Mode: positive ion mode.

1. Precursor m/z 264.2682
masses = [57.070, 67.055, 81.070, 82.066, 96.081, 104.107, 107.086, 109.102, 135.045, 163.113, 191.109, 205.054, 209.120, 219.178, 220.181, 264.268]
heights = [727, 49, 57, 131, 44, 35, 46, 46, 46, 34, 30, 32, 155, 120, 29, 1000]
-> The ion is C18H34N+. This scan alone may not settle the call. Confidence 0.94. Retention time: 4.8 min.

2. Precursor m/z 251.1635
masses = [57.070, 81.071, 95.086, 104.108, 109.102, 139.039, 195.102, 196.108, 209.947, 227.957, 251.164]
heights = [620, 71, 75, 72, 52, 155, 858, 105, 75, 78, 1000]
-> Fragments: 195.102 C11H15O3+, 57.070 C4H9+. Tentatively 3,5-Di-Tert-Butyl-4-Hydroxybenzoic Acid, CC(C)(C)c1cc(C(=O)O)cc(C(C)(C)C)c1O (C15H22O3, [M+H]+). Class: Benzene and substituted derivatives. Confidence 0.68. Retention time: 4.8 min.
Structure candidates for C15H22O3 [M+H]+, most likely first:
3,5-Di-Tert-Butyl-4-Hydroxybenzoic Acid, CC(C)(C)c1cc(C(=O)O)cc(C(C)(C)C)c1O (0.68)
none of these (0.32)

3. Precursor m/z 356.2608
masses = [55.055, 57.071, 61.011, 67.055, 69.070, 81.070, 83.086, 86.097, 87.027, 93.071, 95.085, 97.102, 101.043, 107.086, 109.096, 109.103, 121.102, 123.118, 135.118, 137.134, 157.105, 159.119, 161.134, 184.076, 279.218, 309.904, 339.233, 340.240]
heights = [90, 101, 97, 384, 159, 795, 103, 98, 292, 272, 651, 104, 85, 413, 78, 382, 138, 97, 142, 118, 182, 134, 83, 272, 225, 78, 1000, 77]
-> Formula candidates: C20H38NO2S+ (score 0.73, explains 87%); C23H34NO2+ (score 0.26, explains 77%). If C20H38NO2S+: fragments: 339.233 C20H35O2S+, 81.070 C6H9+. Neutral losses: NH3 to 339.233. Retention time: 4.8 min.

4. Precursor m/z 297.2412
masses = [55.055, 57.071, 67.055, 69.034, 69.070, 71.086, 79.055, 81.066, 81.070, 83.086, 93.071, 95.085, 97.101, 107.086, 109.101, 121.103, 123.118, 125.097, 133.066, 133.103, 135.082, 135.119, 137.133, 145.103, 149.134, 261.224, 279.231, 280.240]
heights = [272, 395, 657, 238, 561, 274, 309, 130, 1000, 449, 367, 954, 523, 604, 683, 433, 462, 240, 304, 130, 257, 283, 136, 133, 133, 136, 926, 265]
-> Tentatively the lipid FA 18:1;O2 (C18H34O4, [M+H-H2O]+). Confidence 0.51. Retention time: 4.8 min.

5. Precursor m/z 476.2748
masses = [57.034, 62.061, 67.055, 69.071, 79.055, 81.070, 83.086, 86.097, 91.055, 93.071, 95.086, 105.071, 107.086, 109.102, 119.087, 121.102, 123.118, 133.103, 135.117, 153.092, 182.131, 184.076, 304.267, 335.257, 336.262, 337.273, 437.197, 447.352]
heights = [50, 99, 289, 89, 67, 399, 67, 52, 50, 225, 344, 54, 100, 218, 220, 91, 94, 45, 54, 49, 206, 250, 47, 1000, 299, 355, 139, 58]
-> The ion is C23H43NO7P+. Class: Glycerophospholipids. This scan alone may not settle the call. Confidence 0.92. Retention time: 4.8 min.

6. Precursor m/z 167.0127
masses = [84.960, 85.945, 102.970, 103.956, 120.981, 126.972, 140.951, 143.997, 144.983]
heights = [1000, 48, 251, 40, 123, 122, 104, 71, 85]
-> Reads as inorganic or metal-containing ion. Confidence 0.80. Retention time: 4.8 min.

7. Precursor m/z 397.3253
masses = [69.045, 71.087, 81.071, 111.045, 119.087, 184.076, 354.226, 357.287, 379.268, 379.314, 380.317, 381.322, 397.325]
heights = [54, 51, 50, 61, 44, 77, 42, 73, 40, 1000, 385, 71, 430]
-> Neutral losses: H2O to 379.314. Low-mass fragments fit 111.045 C6H7O2+, 71.087 C5H11+, 69.045 C3H5N2+. Retention time: 4.8 min.

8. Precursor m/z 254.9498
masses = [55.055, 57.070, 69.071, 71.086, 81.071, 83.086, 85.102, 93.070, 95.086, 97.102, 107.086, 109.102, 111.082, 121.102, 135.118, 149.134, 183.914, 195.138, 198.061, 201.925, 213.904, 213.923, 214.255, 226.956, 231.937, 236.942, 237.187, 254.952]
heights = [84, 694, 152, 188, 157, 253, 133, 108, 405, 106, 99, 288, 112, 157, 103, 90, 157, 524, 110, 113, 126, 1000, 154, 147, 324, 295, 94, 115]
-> Neutral losses: CO to 226.956. Retention time: 4.8 min.

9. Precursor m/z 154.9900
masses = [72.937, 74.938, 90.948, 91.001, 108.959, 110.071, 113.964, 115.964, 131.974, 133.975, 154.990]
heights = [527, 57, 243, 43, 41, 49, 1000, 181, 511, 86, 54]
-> Reads as inorganic or metal-containing ion. Confidence 0.80. Retention time: 4.9 min.

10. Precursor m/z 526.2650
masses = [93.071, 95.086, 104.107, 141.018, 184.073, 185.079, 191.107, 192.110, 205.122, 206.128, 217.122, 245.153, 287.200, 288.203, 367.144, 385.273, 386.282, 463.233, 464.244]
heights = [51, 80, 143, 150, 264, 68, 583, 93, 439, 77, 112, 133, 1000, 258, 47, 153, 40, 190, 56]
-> Assigned ions: 287.200 C19H27O2+, 191.107 C12H15O2+. Likely formula C26H36O10 ([M+NH4]+, ion C26H40NO10+). Confidence 0.88. Retention time: 4.9 min.

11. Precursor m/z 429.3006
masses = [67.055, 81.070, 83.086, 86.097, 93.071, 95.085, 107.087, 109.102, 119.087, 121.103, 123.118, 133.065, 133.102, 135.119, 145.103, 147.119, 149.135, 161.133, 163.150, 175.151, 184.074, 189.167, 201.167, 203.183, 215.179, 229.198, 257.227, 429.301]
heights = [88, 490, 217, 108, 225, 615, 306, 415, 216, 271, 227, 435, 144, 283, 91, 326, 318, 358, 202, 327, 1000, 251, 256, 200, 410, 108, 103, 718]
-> Low-mass fragments fit 161.133 C12H17+, 133.102 C10H13+, 109.102 C8H13+, 107.087 C8H11+, 95.085 C7H11+, 93.071 C7H9+, 83.086 C6H11+, 81.070 C6H9+. Retention time: 4.9 min.

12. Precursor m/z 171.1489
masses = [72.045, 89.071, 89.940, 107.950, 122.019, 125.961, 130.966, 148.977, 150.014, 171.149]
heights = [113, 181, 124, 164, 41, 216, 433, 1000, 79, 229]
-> Peaks explained: 89.071 C3H9N2O+, 72.045 C3H6NO+. Best ion formula, uncertain: C9H19N2O+. Some main peaks are unassigned, so the spectrum may be mixed. Retention time: 4.9 min.

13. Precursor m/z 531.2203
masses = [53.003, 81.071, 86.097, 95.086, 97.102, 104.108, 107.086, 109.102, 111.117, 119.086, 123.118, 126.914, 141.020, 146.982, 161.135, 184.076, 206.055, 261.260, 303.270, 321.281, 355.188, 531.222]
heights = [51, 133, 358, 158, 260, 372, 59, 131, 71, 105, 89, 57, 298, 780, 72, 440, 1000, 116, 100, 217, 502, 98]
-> Neutral losses: C6H8O6 to 355.188. Low-mass fragments fit 123.118 C9H15+, 119.086 C9H11+, 109.102 C8H13+, 104.108 C5H14NO+, 97.102 C7H13+, 95.086 C7H11+, 86.097 C5H12N+, 81.071 C6H9+. Possible markers: 104.108 (choline). Retention time: 4.9 min.

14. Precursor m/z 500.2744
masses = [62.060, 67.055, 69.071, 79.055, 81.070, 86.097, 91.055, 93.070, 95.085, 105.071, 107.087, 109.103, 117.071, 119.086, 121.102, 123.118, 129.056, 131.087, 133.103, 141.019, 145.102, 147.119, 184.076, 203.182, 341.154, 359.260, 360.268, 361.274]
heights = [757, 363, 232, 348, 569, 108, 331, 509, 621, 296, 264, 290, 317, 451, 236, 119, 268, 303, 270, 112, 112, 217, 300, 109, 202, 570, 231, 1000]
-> Fragments: 361.274 C23H37O3+, 95.085 C7H11+, 62.060 C2H8NO+. Best ion formula, uncertain: C25H43NO7P+. Confidence 0.65. Retention time: 4.9 min.

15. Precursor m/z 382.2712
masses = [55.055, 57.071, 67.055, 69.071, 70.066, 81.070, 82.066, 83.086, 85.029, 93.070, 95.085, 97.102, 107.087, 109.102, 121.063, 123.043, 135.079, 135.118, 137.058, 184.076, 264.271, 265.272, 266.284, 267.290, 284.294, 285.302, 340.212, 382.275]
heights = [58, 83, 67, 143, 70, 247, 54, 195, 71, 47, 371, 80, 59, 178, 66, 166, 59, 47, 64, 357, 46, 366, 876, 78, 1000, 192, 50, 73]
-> Main product ions: 284.294 C18H38NO+, 95.085 C7H11+, 83.086 C6H11+, 81.070 C6H9+. Tentatively the lipid SPBP 18:0;O2 (C18H40NO5P, [M+H]+). Confidence 0.63. Retention time: 4.9 min.

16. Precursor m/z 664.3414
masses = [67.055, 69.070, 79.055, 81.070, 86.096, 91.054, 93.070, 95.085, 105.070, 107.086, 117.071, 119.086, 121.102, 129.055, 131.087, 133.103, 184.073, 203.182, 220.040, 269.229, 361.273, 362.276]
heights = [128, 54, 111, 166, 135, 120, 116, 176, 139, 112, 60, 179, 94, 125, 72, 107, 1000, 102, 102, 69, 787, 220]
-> Peaks explained: 361.273 C23H37O3+, 184.073 C5H15NO4P+, 119.086 C9H11+, 95.085 C7H11+. Likely formula C31H54NO12P ([M+H]+, ion C31H55NO12P+). Confidence 0.71. Retention time: 4.9 min.
Structure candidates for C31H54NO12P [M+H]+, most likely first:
CCCCCC=CCC=CCC=CCC=CCCCC(=O)OC(CO)COP(=O)(O)OCCNCC1(O)OCC(O)C(O)C1O (in silico) (0.08)
CCCCCC=CCC=CCC=CCC=CCCCC(=O)OCC(O)COP(=O)(O)OCCNCC1(O)OCC(O)C(O)C1O (in silico) (0.03)
none of these (0.89)

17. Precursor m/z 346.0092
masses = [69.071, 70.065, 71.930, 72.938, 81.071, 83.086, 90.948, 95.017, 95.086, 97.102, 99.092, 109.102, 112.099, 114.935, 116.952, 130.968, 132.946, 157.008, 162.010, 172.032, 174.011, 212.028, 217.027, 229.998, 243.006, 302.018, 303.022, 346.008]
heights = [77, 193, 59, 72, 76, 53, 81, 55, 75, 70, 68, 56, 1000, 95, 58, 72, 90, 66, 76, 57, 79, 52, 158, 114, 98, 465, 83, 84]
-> Neutral losses: CO2 to 302.018. Low-mass fragments fit 109.102 C8H13+, 99.092 C5H11N2+, 97.102 C7H13+, 95.086 C7H11+, 83.086 C6H11+, 81.071 C6H9+, 70.065 C4H8N+, 69.071 C5H9+. Possible markers: 70.065 (proline immonium). Retention time: 4.9 min.

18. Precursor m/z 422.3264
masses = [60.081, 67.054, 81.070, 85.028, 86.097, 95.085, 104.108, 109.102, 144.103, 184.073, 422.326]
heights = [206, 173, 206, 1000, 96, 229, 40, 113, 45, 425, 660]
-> Low-mass fragments fit 109.102 C8H13+, 95.085 C7H11+, 86.097 C5H12N+, 85.028 C4H5O2+, 81.070 C6H9+, 67.054 C5H7+, 60.081 C3H10N+. Possible markers: 85.028 (the acylcarnitine marker). Retention time: 4.9 min.

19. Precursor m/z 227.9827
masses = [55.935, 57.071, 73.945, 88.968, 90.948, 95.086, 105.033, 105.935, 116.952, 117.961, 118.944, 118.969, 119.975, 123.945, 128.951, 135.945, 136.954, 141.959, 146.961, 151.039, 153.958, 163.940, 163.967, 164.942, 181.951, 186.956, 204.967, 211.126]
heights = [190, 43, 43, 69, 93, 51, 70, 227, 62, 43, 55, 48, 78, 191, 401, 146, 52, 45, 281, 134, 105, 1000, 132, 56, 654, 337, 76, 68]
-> Reads as inorganic or metal-containing ion. Confidence 0.80. Retention time: 4.9 min.

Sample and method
Source: Homo sapiens
Acquired on: Q Exactive
Preparation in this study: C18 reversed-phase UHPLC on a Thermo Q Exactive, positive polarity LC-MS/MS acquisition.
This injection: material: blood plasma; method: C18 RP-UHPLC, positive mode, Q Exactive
Project: ONR HumanStudy
